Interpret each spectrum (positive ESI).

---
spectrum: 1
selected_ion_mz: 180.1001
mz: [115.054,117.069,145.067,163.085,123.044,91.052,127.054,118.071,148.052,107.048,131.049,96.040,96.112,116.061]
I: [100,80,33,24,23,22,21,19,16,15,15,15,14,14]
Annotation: Best ion formula, uncertain: C10H14NO2+. Eluted at 0.6 min.
Chance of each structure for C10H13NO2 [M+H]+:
- Salsolinol, CC1NCCc2cc(O)c(O)cc21 (0.32)
- ADTN, NC1CCc2cc(O)c(O)cc2C1 (0.14)
- none of these (0.54)

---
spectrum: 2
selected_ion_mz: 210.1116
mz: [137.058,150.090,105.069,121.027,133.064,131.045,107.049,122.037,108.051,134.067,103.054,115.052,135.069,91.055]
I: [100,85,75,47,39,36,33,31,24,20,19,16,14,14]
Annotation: Mass differences fit C2H4O2 to 150.090. Ion C11H16NO3+, likely [M+H]+ of C11H15NO3; structure open. Eluted at 2.8 min.
Chance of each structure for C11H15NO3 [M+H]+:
- alpha-Methyltyrosine methyl ester, COC(=O)C(C)(N)Cc1ccc(O)cc1 (0.31)
- none of these (0.69)

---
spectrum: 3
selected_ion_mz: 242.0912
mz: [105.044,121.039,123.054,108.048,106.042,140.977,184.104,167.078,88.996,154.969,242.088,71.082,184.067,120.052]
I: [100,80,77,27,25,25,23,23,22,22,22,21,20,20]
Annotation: [M+H]+ of C13H11N3O2; best candidate, uncertain: Salinazid, O=C(NN=Cc1ccccc1O)c1ccncc1. Much of the strong signal is not assigned to this ion. Eluted at 3.5 min.

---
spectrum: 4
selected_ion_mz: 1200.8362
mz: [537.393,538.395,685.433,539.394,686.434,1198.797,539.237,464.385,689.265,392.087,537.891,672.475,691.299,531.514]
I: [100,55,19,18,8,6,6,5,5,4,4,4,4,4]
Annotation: Best ion formula, uncertain: C62H110N11O12+. Much of the strong signal is not assigned to this ion. Eluted at 7.2 min.

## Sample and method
MS platform: maXis
Extract: methanol
Dose: 10 µM
Run type: standard
Dataset: NIH Pharmacologically Active Library
Repository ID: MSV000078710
